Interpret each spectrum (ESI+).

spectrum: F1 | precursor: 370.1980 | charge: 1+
> [116.0707,100] <C5H10NO2+>
> [117.0742,8]
> [129.1023,21] <C6H13N2O+>
> [141.1024,15] <C7H13N2O+>
> [167.1545,91] <C10H19N2+>
> [173.0923,44] <C7H13N2O3+>
> [195.1494,94] <C11H19N2O+>
> [197.0922,65] <C9H13N2O3+>
> [198.0955,10]
> [223.1444,77] <C12H19N2O2+>
> [240.1346,17] <C11H18N3O3+>
> [254.1141,15] <C11H16N3O4+>
> [258.1451,10] <C11H20N3O4+>
> [273.1448,31] <C12H21N2O5+>
> [277.0277,7]
> [351.1678,9]
> [354.2392,17]
> [370.1975,47] <C17H28N3O6+ (precursor)>
Result: Tentative composition C17H28N3O6+. Estimated probability 0.61. Retention time: 89 s.

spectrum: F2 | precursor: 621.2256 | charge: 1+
> [100.0758,13] <C5H10NO+>
> [116.0343,5] <C4H6NO3+>
> [117.1023,7] <C5H13N2O+>
> [186.0761,5] <C8H12NO4+>
> [215.1029,100] <C9H15N2O4+>
> [216.1063,6]
> [233.1134,27] <C9H17N2O5+>
> [273.1083,6] <C11H17N2O6+>
> [325.1034,15] <C14H17N2O7+>
> [335.0878,11] <C15H15N2O7+>
> [371.1094,5] <C15H19N2O9+>
> [389.1196,21] <C15H21N2O10+>
> [469.1944,8] <C20H29N4O9+>
> [487.2044,5]
> [567.1942,7] <C24H31N4O12+>
> [585.2043,5] <C24H33N4O13+>
> [603.2146,10] <C24H35N4O14+>
> [621.2253,15] <C24H37N4O15+ (precursor)>
Result: Tentative composition C24H37N4O15+. Estimated probability 0.58. Retention time: 92 s.

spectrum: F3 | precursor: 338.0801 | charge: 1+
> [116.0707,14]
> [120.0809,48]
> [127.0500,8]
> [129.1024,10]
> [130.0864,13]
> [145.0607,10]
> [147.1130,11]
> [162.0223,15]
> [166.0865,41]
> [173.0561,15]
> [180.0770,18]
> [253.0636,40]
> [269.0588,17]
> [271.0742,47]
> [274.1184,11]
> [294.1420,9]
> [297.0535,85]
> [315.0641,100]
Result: Fragments with one fitting formula: 173.0561 C6H9N2O4+, 145.0607 C5H9N2O3+, 130.0864 C6H12NO2+, 129.1024 C6H13N2O+, 127.0500 C5H7N2O2+, 120.0809 C8H10N+, 116.0707 C5H10NO2+. Retention time: 96 s.

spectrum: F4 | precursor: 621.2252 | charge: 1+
> [100.0759,13] <C5H10NO+>
> [215.1030,100] <C9H15N2O4+>
> [229.1552,12] <C11H21N2O3+>
> [233.1136,34] <C9H17N2O5+>
> [307.0927,12] <C14H15N2O6+>
> [317.0779,8] <C15H13N2O6+>
> [325.1033,28] <C14H17N2O7+>
> [335.0879,26] <C15H15N2O7+>
> [343.1142,8] <C14H19N2O8+>
> [371.1924,8]
> [451.1826,14]
> [469.1938,18]
> [487.2041,11]
> [531.1725,16]
> [549.1830,26]
> [567.1938,25] <C24H31N4O12+>
> [585.2039,15] <C24H33N4O13+>
> [603.2145,11] <C24H35N4O14+>
Result: Tentative composition C24H37N4O15+. Estimated probability 0.59. Retention time: 106 s.

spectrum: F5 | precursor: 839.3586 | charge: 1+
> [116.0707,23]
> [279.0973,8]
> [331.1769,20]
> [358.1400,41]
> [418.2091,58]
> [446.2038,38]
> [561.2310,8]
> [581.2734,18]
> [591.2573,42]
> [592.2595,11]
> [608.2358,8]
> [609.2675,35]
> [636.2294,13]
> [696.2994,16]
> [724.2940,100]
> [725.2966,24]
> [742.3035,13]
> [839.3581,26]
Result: Fragments with one fitting formula: 116.0707 C5H10NO2+. Retention time: 108 s.

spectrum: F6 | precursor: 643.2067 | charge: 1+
> [255.0954,8] <C9H16N2NaO5+>
> [279.0955,7] <C11H16N2NaO5+>
> [297.1060,3]
> [339.1168,12] <C13H20N2NaO7+>
> [365.0961,4] <C14H18N2NaO8+>
> [369.0909,7] <C13H18N2NaO9+>
> [393.0912,4] <C15H18N2NaO9+>
> [411.1014,100]
> [412.1048,9]
> [643.2076,22] <C24H36N4NaO15+ (precursor)>
Result: Tentative composition C24H36N4NaO15+. Estimated probability 0.61. Retention time: 109 s.

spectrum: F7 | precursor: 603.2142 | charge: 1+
> [100.0758,16] <C5H10NO+>
> [198.0762,11] <C9H12NO4+>
> [215.1030,100] <C9H15N2O4+>
> [229.1550,59] <C11H21N2O3+>
> [233.1137,12] <C9H17N2O5+>
> [307.0925,16] <C14H15N2O6+>
> [317.0775,17] <C15H13N2O6+>
> [325.1036,40] <C14H17N2O7+>
> [335.0879,38] <C15H15N2O7+>
> [360.1557,10] <C18H22N3O5+>
> [418.1614,10] <C20H24N3O7+>
> [436.1716,13] <C20H26N3O8+>
> [451.1831,31]
> [469.1939,18]
> [531.1740,27] <C24H27N4O10+>
> [549.1840,35] <C24H29N4O11+>
> [567.1945,37] <C24H31N4O12+>
> [585.2026,13] <C24H33N4O13+>
Result: Tentative composition C24H35N4O14+. Estimated probability 0.61. Retention time: 111 s.

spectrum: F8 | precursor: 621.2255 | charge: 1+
> [100.0758,12] <C5H10NO+>
> [215.1029,100] <C9H15N2O4+>
> [233.1135,34] <C9H17N2O5+>
> [307.0927,12] <C14H15N2O6+>
> [317.0772,10] <C15H13N2O6+>
> [325.1033,35] <C14H17N2O7+>
> [335.0876,27] <C15H15N2O7+>
> [343.1140,7] <C14H19N2O8+>
> [353.0983,8] <C15H17N2O8+>
> [433.1723,8] <C19H29O11+>
> [451.1827,15]
> [469.1934,18]
> [531.1726,20]
> [549.1831,34]
> [567.1938,37] <C24H31N4O12+>
> [568.1970,7]
> [585.2045,16] <C24H33N4O13+>
> [603.2150,9] <C24H35N4O14+>
Result: Tentative composition C24H37N4O15+. Estimated probability 0.59. Retention time: 112 s.

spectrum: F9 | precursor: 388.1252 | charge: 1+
> [254.0674,99] <C12H8N5O2+>
> [255.0706,6]
> [388.1255,100] <C17H18N5O6+ (precursor)>
Result: Tentatively Cc1cc2nc3c(=O)[nH]c(=O)nc-3n(CC(O)C(O)C(O)CO)c2cc1C#N or a related isomer (C17H17N5O6, [M+H]+). Likely class: Pteridines and derivatives. Estimated probability 0.51. Retention time: 114 s.
Ranked candidates for C17H17N5O6 [M+H]+: Cc1cc2nc3c(=O)[nH]c(=O)nc-3n(CC(O)C(O)C(O)CO)c2cc1C#N, p=0.30; [C-]#[N+]c1cc2c(cc1C)nc1c(=O)[nH]c(=O)nc-1n2CC(O)C(O)C(O)CO, p=0.16; not listed, p=0.54

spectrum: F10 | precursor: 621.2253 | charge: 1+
> [100.0758,12] <C5H10NO+>
> [215.1030,100] <C9H15N2O4+>
> [233.1135,36] <C9H17N2O5+>
> [307.0929,14] <C14H15N2O6+>
> [317.0772,10] <C15H13N2O6+>
> [325.1034,36] <C14H17N2O7+>
> [335.0878,28] <C15H15N2O7+>
> [343.1144,7] <C14H19N2O8+>
> [353.0983,8] <C15H17N2O8+>
> [433.1721,9] <C19H29O11+>
> [451.1826,17]
> [469.1936,20]
> [487.2040,8]
> [531.1727,21]
> [549.1833,34]
> [567.1940,39] <C24H31N4O12+>
> [585.2046,17] <C24H33N4O13+>
> [603.2146,10] <C24H35N4O14+>
Result: Tentative composition C24H37N4O15+. Estimated probability 0.59. Retention time: 117 s.

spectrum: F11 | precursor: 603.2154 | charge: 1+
> [100.0757,10] <C5H10NO+>
> [215.1030,100] <C9H15N2O4+>
> [233.1136,10] <C9H17N2O5+>
> [243.1344,8] <C11H19N2O4+>
> [245.0773,8] <C9H13N2O6+>
> [307.0928,18] <C14H15N2O6+>
> [317.0775,11] <C15H13N2O6+>
> [325.1034,41] <C14H17N2O7+>
> [335.0878,30] <C15H15N2O7+>
> [344.1451,7] <C14H22N3O7+>
> [374.1200,9] <C14H20N3O9+>
> [433.1728,8] <C20H25N4O7+>
> [451.1830,16]
> [469.1928,9]
> [531.1723,22]
> [549.1832,23] <C24H29N4O11+>
> [567.1942,22] <C24H31N4O12+>
> [568.1964,6]
Result: Tentative composition C24H35N4O14+. Estimated probability 0.61. Retention time: 120 s.

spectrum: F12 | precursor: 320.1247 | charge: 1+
> [112.0758,19] <C6H10NO+>
> [116.0708,10] <C5H10NO2+>
> [120.0809,46] <C8H10N+>
> [130.0653,18] <C9H8N+>
> [132.0810,14] <C9H10N+>
> [140.0707,17] <C7H10NO2+>
> [143.0453,23] <C5H7N2O3+>
> [158.0603,9] <C10H8NO+>
> [159.0919,29] <C10H11N2+>
> [166.0865,14] <C9H12NO2+>
> [175.0869,17] <C10H11N2O+>
> [188.0708,100] <C11H10NO2+>
> [205.0974,49] <C11H13N2O2+>
> [219.0767,34] <C11H11N2O3+>
> [221.0925,11] <C11H13N2O3+>
> [256.1080,16] <C14H14N3O2+>
> [274.1190,74] <C14H16N3O3+>
> [320.1241,29] <C15H18N3O5+ (precursor)>
Result: Tentatively aspartyltryptophan, NC(CC(=O)O)C(=O)NC(Cc1c[nH]c2ccccc12)C(=O)O or a related isomer (C15H17N3O5, [M+H]+). Estimated probability 0.51. Retention time: 121 s.
Ranked candidates for C15H17N3O5 [M+H]+: aspartyltryptophan, NC(CC(=O)O)C(=O)NC(Cc1c[nH]c2ccccc12)C(=O)O, p=0.20; not listed, p=0.80

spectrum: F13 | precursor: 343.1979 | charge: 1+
> [116.0707,25] <C5H10NO2+>
> [129.1023,2] <C6H13N2O+>
> [133.0860,13] <C6H13O3+>
> [155.1182,3] <C8H15N2O+>
> [177.1124,3] <C8H17O4+>
> [199.1081,7] <C9H15N2O3+>
> [201.1030,3] <C12H13N2O+>
> [201.1236,15] <C9H17N2O3+>
> [227.1029,3] <C10H15N2O4+>
> [228.1710,6] <C11H22N3O2+>
> [254.1502,16] <C12H20N3O3+>
> [272.1608,12] <C12H22N3O4+>
> [282.0874,4]
> [297.1923,3] <C14H25N4O3+>
> [298.1764,3] <C14H24N3O4+>
> [325.1876,14] <C15H25N4O4+>
> [327.2015,4]
> [343.1981,100] <C15H27N4O5+ (precursor)>
Result: Tentative composition C15H27N4O5+. A better scan would help confirm this. Estimated probability 0.73. Retention time: 121 s.

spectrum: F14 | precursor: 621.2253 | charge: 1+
> [100.0757,12] <C5H10NO+>
> [110.0714,28] <C5H8N3+>
> [215.1029,100] <C9H15N2O4+>
> [233.1135,34] <C9H17N2O5+>
> [292.1407,13]
> [307.0929,12] <C14H15N2O6+>
> [325.1035,28] <C14H17N2O7+>
> [335.0877,28] <C15H15N2O7+>
> [451.1830,14]
> [469.1931,16]
> [490.2052,11]
> [531.1723,17]
> [549.1829,28]
> [567.1942,36] <C24H31N4O12+>
> [585.2042,15] <C24H33N4O13+>
> [593.3050,13]
> [603.2159,12] <C24H35N4O14+>
> [603.2892,25]
Result: Tentative composition C24H37N4O15+. Estimated probability 0.59. Retention time: 122 s.

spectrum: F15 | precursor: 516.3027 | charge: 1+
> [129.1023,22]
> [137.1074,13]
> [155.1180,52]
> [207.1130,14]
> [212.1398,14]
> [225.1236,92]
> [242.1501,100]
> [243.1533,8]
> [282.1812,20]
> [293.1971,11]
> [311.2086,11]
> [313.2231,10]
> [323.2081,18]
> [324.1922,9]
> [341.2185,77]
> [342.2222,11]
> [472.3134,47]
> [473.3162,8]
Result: Losses from the precursor: CO2 to 472.3134, C8H13NO5 to 313.2231. Fragments with one fitting formula: 155.1180 C8H15N2O+, 137.1074 C8H13N2+, 129.1023 C6H13N2O+. Formula candidates: C23H42N5O8+ 0.34. Retention time: 126 s.

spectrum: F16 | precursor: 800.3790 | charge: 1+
> [171.0766,7] <C7H11N2O3+>
> [228.0980,7] <C9H14N3O4+>
> [302.1714,32] <C13H24N3O5+>
> [303.1743,3]
> [359.1931,16]
> [398.1677,5]
> [483.2582,6]
> [511.2514,8]
> [529.2621,100]
> [530.2656,17]
Result: Tentative composition C33H54N9O14+. Estimated probability 0.54. Retention time: 128 s.

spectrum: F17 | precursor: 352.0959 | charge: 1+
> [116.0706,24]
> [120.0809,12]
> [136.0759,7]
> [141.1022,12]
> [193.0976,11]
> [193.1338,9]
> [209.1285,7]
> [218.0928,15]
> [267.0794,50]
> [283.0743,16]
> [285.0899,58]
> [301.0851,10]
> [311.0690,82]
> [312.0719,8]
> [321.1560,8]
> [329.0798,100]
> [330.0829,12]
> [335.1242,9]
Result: Fragments with one fitting formula: 141.1022 C7H13N2O+, 136.0759 C8H10NO+, 120.0809 C8H10N+, 116.0706 C5H10NO2+. Retention time: 137 s.

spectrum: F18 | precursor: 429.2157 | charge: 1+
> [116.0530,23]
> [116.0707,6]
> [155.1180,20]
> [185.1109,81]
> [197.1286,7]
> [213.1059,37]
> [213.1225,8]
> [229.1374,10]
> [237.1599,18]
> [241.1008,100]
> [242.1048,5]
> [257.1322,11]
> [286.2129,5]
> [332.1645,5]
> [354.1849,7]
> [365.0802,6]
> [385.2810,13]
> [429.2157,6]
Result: Fragments with one fitting formula: 155.1180 C8H15N2O+, 116.0707 C5H10NO2+. Retention time: 139 s.

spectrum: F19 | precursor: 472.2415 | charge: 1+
> [116.0707,3] <C5H10NO2+>
> [175.1192,6] <C6H15N4O2+>
> [226.1190,3] <C10H16N3O3+>
> [242.1139,2] <C10H16N3O4+>
> [243.1341,4] <C11H19N2O4+>
> [252.0982,7] <C11H14N3O4+>
> [270.1086,4] <C11H16N3O5+>
> [295.1400,3]
> [313.1508,16] <C13H21N4O5+>
> [328.1288,3] <C17H18N3O4+>
> [331.1689,3]
> [341.1463,8] <C14H21N4O6+>
> [359.1566,17] <C14H23N4O7+>
> [383.1925,4] <C17H27N4O6+>
> [427.3038,8]
> [428.3072,4]
> [454.2303,12] <C20H32N5O7+>
> [472.2407,100] <C20H34N5O8+ (precursor)>
Result: Ion C20H34N5O8+, likely [M+H]+ of C20H33N5O8; structure open. A better scan would help confirm this. Estimated probability 0.71. Retention time: 142 s.

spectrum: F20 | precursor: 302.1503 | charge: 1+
> [116.0707,3] <C5H10NO2+>
> [120.0810,2]
> [125.0711,8] <C6H9N2O+>
> [130.0652,3] <C9H8N+>
> [143.1183,2]
> [159.0919,5] <C10H11N2+>
> [188.0708,44] <C11H10NO2+>
> [189.0740,3]
> [205.0974,63] <C11H13N2O2+>
> [206.1011,3]
> [211.1442,7]
> [255.1329,3]
> [256.1451,6] <C15H18N3O+>
> [261.1235,5] <C14H17N2O3+>
> [283.1273,11]
> [285.1230,3] <C16H17N2O3+>
> [302.1504,100] <C16H20N3O3+ (precursor)>
Result: Tentatively prolyltryptophan, O=C(O)C(Cc1c[nH]c2ccccc12)NC(=O)C1CCCN1 or a related isomer (C16H19N3O3, [M+H]+). Likely class: Carboxylic acids and derivatives. Estimated probability 0.51. Retention time: 142 s.
Ranked candidates for C16H19N3O3 [M+H]+: prolyltryptophan, O=C(O)C(Cc1c[nH]c2ccccc12)NC(=O)C1CCCN1, p=0.35; not listed, p=0.65

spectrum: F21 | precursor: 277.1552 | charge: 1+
> [107.0493,26] <C7H7O+>
> [115.0755,9] <C6H11O2+>
> [136.0759,100] <C8H10NO+>
> [137.0791,4]
> [171.1131,32] <C8H15N2O2+>
> [204.1388,7] <C13H18NO+>
> [213.9230,35]
> [231.9336,6]
> [232.1336,11] <C14H18NO2+>
> [236.9394,8]
> [249.1601,26] <C14H21N2O2+>
> [277.1552,51] <C15H21N2O3+ (precursor)>
Result: Tentatively Cyclo(Tyr-Leu), CC(C)CC1NC(=O)C(Cc2ccc(O)cc2)NC1=O or a related isomer (C15H20N2O3, [M+H]+). Estimated probability 0.50. Retention time: 145 s.
Ranked candidates for C15H20N2O3 [M+H]+: Cyclo(Tyr-Leu), CC(C)CC1NC(=O)C(Cc2ccc(O)cc2)NC1=O, p=0.50; CCC(C)C1NC(=O)C(Cc2ccc(O)cc2)NC1=O, p=0.15; not listed, p=0.35

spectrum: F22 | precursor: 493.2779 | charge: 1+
> [110.0966,5] <C7H12N+>
> [112.0759,4] <C6H10NO+>
> [120.0809,4] <C8H10N+>
> [127.1230,7] <C7H15N2+>
> [155.1181,12] <C8H15N2O+>
> [199.1192,4] <C8H15N4O2+>
> [231.1133,6] <C13H15N2O2+>
> [259.1084,4] <C14H15N2O3+>
> [299.1498,4]
> [318.1817,4] <C17H24N3O3+>
> [362.1827,3] <C17H24N5O4+>
> [380.1938,12] <C17H26N5O5+>
> [390.2024,6] <C20H28N3O5+>
> [432.2503,4]
> [449.2770,7]
> [458.2405,9] <C23H32N5O5+>
> [475.2670,5] <C23H35N6O5+>
> [493.2775,100] <C23H37N6O6+ (precursor)>
Result: Ion C23H37N6O6+, likely [M+H]+ of C23H36N6O6; structure open. Estimated probability 0.84. Retention time: 151 s.

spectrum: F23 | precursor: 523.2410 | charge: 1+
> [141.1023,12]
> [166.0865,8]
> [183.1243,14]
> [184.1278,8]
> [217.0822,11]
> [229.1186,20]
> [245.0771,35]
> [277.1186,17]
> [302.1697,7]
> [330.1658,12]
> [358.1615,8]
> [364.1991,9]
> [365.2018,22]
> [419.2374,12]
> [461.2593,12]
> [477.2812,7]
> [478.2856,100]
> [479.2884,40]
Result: Ion C24H35N4O9+, likely [M+H]+ of C24H34N4O9; structure open. Retention time: 151 s.

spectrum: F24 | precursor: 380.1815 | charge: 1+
> [120.0808,13] <C8H10N+>
> [141.1023,4]
> [166.0865,17] <C9H12NO2+>
> [187.1079,100] <C8H15N2O3+>
> [188.1114,5]
> [215.1030,13] <C9H15N2O4+>
> [268.1406,3]
> [283.1268,7]
> [380.1797,19] <C18H26N3O6+ (precursor)>
Result: Tentatively Asp-Val-Phe, CC(C)C(NC(=O)C(N)CC(=O)O)C(=O)NC(Cc1ccccc1)C(=O)O or a related isomer (C18H25N3O6, [M+H]+). Estimated probability 0.54. Retention time: 154 s.
Ranked candidates for C18H25N3O6 [M+H]+: Asp-Val-Phe, CC(C)C(NC(=O)C(N)CC(=O)O)C(=O)NC(Cc1ccccc1)C(=O)O, p=0.54; not listed, p=0.46

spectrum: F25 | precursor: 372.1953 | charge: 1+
> [104.0530,11] <C4H10NS+>
> [116.0530,45] <C5H10NS+>
> [128.0707,7] <C6H10NO2+>
> [132.0809,8] <C9H10N+>
> [151.1232,16] <C9H15N2+>
> [155.1181,5] <C8H15N2O+>
> [185.1110,100] <C9H17N2S+>
> [201.1239,17] <C9H17N2O3+>
> [201.1387,34] <C13H17N2+>
> [213.1059,34] <C10H17N2OS+>
> [229.1339,15] <C14H17N2O+>
> [241.1008,37] <C11H17N2O2S+>
> [241.1550,37] <C12H21N2O3+>
> [257.1288,17] <C15H17N2O2+>
> [275.1425,55] <C12H23N2O3S+>
> [310.2130,9] <C16H28N3O3+>
> [324.1924,5] <C16H26N3O4+>
> [372.1954,24] <C17H30N3O4S+ (precursor)>
Result: Ion C17H30N3O4S+, likely [M+H]+ of C17H29N3O4S; structure open. A better scan would help confirm this. Estimated probability 0.76. Retention time: 157 s.

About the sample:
Source: Chryseobacterium sp. YR221
Mass spectrometer: Q Exactive
This injection: strain: Chryseobacterium sp. YR221; material: culture supernatant; method: C18 reverse phase, positive mode, Q Exactive; extract: methanol-water (1:1); medium: R2A
Study: Populus trees 153 microbial isolates
